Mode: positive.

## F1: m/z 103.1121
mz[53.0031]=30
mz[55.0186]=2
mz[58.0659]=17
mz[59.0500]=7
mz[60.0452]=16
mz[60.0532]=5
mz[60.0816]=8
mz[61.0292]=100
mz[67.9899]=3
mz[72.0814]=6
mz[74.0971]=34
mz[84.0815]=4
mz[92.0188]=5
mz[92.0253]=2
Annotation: Fragments with one fitting formula: 74.0971 C4H12N+, 72.0814 C4H10N+. No confident formula. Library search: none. RT = 12.3 min

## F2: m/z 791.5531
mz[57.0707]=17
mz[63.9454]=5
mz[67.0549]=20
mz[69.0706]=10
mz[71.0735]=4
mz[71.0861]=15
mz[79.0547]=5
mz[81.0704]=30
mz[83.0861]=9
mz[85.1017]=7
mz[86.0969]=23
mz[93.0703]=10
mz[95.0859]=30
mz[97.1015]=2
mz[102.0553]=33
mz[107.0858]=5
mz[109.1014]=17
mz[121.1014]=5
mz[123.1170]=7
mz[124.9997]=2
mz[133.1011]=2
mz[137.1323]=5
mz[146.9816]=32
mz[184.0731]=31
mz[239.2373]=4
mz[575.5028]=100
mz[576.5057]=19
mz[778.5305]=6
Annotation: Ion formula probably C41H80N2O10P+. Another ion of the same compound would help confirm this. RT = 12.3 min.
Peaks: 57.0707: C4H9+ | 67.0549: C5H7+ | 69.0706: C5H9+ | 71.0861: C5H11+ | 79.0547: C6H7+ | 81.0704: C6H9+ | 83.0861: C6H11+ | 85.1017: C6H13+ | 86.0969: C5H12N+ | 93.0703: C7H9+ | 95.0859: C7H11+ | 102.0553: C4H8NO2+ | 107.0858: C8H11+ | 109.1014: C8H13+ | 121.1014: C9H13+ | 123.1170: C9H15+ | 137.1323: C10H17+ | 184.0731: C5H15NO4P+ | 575.5028: C32H67N2O6+

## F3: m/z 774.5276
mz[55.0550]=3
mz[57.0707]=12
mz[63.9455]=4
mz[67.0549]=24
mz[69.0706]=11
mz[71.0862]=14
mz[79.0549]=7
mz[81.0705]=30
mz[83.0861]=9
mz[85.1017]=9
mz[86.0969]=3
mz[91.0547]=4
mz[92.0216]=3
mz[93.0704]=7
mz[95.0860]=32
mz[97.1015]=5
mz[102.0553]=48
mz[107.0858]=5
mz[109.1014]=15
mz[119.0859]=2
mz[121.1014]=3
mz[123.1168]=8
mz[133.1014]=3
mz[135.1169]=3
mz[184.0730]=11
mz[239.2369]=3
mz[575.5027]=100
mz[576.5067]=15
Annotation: The ion is C41H77NO10P+. Likely class: Glycerophospholipids. RT = 12.4 min.
Peaks: 57.0707: C4H9+ | 67.0549: C5H7+ | 69.0706: C5H9+ | 71.0862: C5H11+ | 79.0549: C6H7+ | 81.0705: C6H9+ | 83.0861: C6H11+ | 85.1017: C6H13+ | 93.0704: C7H9+ | 95.0860: C7H11+ | 97.1015: C7H13+ | 102.0553: C4H8NO2+ | 107.0858: C8H11+ | 109.1014: C8H13+ | 123.1168: C9H15+ | 184.0730: C5H15NO4P+

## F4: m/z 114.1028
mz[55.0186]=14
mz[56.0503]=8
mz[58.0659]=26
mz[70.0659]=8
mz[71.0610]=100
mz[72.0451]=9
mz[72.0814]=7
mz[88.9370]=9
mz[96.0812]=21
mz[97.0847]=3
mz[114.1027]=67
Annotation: Likely formula C5H11N3 ([M+H]+, ion C5H12N3+). RT = 12.4 min.
Peaks: 56.0503: C3H6N+ loss of C2H6N2 | 58.0659: C3H8N+ loss of C2H4N2 | 70.0659: C4H8N+ loss of CH4N2 | 71.0610: C3H7N2+ loss of C2H5N | 72.0814: C4H10N+ loss of CH2N2 | 114.1027: C5H12N3+ (precursor)

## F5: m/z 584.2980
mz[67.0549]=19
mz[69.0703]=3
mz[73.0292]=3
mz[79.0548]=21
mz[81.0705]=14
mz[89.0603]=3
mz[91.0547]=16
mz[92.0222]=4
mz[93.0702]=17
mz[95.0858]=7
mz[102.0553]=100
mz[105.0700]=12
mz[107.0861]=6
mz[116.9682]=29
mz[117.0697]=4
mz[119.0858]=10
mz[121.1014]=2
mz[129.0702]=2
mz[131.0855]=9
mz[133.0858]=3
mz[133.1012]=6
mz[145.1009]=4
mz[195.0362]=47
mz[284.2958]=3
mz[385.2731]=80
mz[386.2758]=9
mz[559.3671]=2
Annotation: Fragments with one fitting formula: 133.1012 C10H13+, 131.0855 C10H11+, 119.0858 C9H11+, 107.0861 C8H11+, 105.0700 C8H9+, 102.0553 C4H8NO2+, 95.0858 C7H11+, 93.0702 C7H9+, 91.0547 C7H7+, 81.0705 C6H9+, 79.0548 C6H7+, 67.0549 C5H7+. No confident formula. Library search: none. RT = 12.5 min

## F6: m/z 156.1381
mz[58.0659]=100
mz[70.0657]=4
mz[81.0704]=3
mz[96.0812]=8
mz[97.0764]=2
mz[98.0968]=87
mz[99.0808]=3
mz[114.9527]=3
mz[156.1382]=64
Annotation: Tentatively Triacetonamine, CC1(C)CC(=O)CC(C)(C)N1 (C9H17NO, [M+H]+). RT = 12.5 min.
Ranked candidates for C9H17NO [M+H]+: 0.66 Triacetonamine, CC1(C)CC(=O)CC(C)(C)N1 | 0.34 other
Peaks: 58.0659: C3H8N+ loss of C6H10O | 96.0812: C6H10N+ loss of C3H8O | 98.0968: C6H12N+ loss of C3H6O | 156.1382: C9H18NO+ (precursor)

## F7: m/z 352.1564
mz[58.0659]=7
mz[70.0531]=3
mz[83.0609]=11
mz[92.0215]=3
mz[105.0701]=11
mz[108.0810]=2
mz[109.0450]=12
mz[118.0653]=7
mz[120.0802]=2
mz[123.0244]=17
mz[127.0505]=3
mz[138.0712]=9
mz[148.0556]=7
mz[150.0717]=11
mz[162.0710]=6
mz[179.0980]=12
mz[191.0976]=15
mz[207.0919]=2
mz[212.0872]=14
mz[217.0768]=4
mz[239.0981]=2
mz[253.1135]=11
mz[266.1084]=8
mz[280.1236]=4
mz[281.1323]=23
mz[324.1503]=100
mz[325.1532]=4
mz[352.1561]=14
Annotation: Fragments with one fitting formula: 118.0653 C8H8N+, 105.0701 C8H9+, 83.0609 C4H7N2+. No confident formula. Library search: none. RT = 12.5 min

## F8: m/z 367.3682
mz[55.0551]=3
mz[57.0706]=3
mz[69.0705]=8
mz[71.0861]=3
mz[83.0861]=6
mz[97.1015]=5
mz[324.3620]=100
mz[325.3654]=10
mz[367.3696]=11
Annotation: Likely formula C23H46N2O ([M+H]+, ion C23H47N2O+). RT = 12.5 min

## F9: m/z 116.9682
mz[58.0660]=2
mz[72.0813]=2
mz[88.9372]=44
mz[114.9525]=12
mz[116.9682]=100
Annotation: Reads as inorganic or metal-containing ion. RT = 12.5 min

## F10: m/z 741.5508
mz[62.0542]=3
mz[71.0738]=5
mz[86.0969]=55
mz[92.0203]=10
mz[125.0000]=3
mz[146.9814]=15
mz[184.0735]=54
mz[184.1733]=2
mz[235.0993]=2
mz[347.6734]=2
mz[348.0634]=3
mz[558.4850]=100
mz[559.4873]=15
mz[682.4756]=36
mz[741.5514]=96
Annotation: The ion is C39H79N2NaO7P+. RT = 12.5 min

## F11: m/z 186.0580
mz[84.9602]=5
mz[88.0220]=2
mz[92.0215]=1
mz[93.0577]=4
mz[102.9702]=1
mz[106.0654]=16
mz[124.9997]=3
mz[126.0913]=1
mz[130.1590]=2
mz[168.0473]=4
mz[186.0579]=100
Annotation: Ion formula probably C8H12NO2S+. This spectrum alone may not be enough to confirm it. RT = 12.5 min.
Peaks: 88.0220: C3H6NS+ loss of C5H6O2 | 93.0577: C6H7N+• | 106.0654: C7H8N+ loss of CH4O2S | 126.0913: C7H12NO+ loss of COS | 168.0473: C8H10NOS+ loss of H2O | 186.0579: C8H12NO2S+ (precursor)

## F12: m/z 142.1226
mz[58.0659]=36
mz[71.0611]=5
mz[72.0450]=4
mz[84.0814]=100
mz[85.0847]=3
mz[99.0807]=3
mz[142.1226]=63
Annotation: Likely formula C8H15NO ([M+H]+, ion C8H16NO+). RT = 12.6 min.
Peaks: 58.0659: C3H8N+ loss of C5H8O | 72.0450: C3H6NO+ loss of C5H10 | 84.0814: C5H10N+ loss of C3H6O | 142.1226: C8H16NO+ (precursor)

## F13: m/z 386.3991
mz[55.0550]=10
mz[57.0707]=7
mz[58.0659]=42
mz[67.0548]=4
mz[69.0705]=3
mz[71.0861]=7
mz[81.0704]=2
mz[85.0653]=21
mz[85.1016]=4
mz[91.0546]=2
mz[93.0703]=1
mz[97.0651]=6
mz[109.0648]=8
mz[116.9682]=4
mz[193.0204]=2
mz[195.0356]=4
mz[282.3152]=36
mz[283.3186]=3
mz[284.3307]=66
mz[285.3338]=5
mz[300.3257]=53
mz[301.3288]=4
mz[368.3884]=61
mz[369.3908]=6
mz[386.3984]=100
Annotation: The ion is C24H52NO2+. RT = 12.6 min

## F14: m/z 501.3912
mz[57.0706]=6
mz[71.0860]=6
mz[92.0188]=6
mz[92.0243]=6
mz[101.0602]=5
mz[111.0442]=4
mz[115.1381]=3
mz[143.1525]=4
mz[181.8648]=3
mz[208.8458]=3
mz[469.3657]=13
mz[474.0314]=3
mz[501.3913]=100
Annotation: Losses from the precursor: CH4O to 469.3657. Fragments with one fitting formula: 111.0442 C6H7O2+, 101.0602 C5H9O2+, 92.0243 C4H2N3+, 71.0860 C5H11+, 57.0706 C4H9+. No confident formula. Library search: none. RT = 12.6 min

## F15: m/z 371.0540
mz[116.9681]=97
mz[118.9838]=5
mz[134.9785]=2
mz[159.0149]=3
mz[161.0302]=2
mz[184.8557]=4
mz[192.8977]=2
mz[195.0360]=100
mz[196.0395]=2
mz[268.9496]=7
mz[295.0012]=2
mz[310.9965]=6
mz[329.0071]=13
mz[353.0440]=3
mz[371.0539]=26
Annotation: Reads as metal adduct ion. RT = 12.6 min

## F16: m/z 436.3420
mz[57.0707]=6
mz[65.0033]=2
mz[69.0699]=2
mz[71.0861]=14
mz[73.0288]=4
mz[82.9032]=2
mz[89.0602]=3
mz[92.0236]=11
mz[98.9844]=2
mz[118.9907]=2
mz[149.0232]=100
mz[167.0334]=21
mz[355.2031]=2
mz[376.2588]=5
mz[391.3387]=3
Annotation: Likely formula C26H42O4 ([M+NH4]+, ion C26H46NO4+). RT = 12.6 min.
Ranked candidates for C26H42O4 [M+NH4]+: 0.11 Dinonyl phthalate, CCCCCCCCCOC(=O)c1ccccc1C(=O)OCCCCCCCCC | 0.05 Octyl decyl phthalate, CCCCCCCCCCOC(=O)c1ccccc1C(=O)OCCCCCCCC | 0.04 1-O-heptyl 2-O-undecyl benzene-1,2-dicarboxylate, CCCCCCCCCCCOC(=O)c1ccccc1C(=O)OCCCCCCC | 0.03 bis(2-ethylheptyl) benzene-1,2-dicarboxylate, CCCCCC(CC)COC(=O)c1ccccc1C(=O)OCC(CC)CCCCC | 0.77 other
Peaks: 57.0707: C4H9+ | 71.0861: C5H11+ | 149.0232: C8H5O3+ | 167.0334: C8H7O4+

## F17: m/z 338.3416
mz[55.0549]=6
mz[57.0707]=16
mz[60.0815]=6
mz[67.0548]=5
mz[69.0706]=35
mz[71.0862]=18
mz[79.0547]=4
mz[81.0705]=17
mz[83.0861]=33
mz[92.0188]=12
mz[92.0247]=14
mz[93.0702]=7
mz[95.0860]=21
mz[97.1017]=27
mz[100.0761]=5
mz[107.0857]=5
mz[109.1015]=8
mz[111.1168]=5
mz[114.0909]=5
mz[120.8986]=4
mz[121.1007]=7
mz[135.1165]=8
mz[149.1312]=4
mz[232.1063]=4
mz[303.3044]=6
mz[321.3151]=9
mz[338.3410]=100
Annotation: Probably FA 22:1 amide, C22H43NO, as [M+H]+. A better scan would help confirm this. RT = 12.6 min.
Peaks: 55.0549: C4H7+ | 57.0707: C4H9+ | 60.0815: C3H10N+ | 67.0548: C5H7+ | 69.0706: C5H9+ | 71.0862: C5H11+ | 79.0547: C6H7+ | 81.0705: C6H9+ | 83.0861: C6H11+ | 93.0702: C7H9+ | 95.0860: C7H11+ | 97.1017: C7H13+ | 100.0761: C5H10NO+ | 107.0857: C8H11+ | 109.1015: C8H13+ | 111.1168: C8H15+ | 114.0909: C6H12NO+ | 121.1007: C9H13+ | 135.1165: C10H15+ | 338.3410: C22H44NO+ (precursor)

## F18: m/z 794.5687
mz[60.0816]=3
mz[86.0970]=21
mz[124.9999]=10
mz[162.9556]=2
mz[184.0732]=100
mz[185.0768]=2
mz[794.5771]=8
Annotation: Ion formula probably C45H81NO8P+. RT = 12.6 min.
Peaks: 86.0970: C5H12N+ | 124.9999: C2H6O4P+ | 184.0732: C5H15NO4P+ | 794.5771: C45H81NO8P+ (precursor)

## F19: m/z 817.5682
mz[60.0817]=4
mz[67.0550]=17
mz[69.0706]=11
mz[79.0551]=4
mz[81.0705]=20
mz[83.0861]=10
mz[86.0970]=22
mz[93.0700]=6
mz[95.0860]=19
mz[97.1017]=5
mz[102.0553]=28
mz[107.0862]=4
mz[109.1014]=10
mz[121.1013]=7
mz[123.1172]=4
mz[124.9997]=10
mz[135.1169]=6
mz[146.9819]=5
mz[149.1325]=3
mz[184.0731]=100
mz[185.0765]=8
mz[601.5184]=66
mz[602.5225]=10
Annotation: Ion formula probably C43H82N2O10P+. Another ion of the same compound would help confirm this. RT = 12.6 min.
Peaks: 60.0817: C3H10N+ | 67.0550: C5H7+ | 69.0706: C5H9+ | 79.0551: C6H7+ | 81.0705: C6H9+ | 83.0861: C6H11+ | 86.0970: C5H12N+ | 93.0700: C7H9+ | 95.0860: C7H11+ | 97.1017: C7H13+ | 102.0553: C4H8NO2+ | 109.1014: C8H13+ | 121.1013: C9H13+ | 123.1172: C9H15+ | 124.9997: C2H6O4P+ | 135.1169: C10H15+ | 184.0731: C5H15NO4P+ | 601.5184: C34H69N2O6+

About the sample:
Organism or sample type: Homo sapiens
Instrument: Q-Exactive MS
Study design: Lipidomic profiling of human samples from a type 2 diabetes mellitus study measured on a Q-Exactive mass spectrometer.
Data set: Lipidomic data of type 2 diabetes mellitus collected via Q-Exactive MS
Keywords: metabolomics
Repository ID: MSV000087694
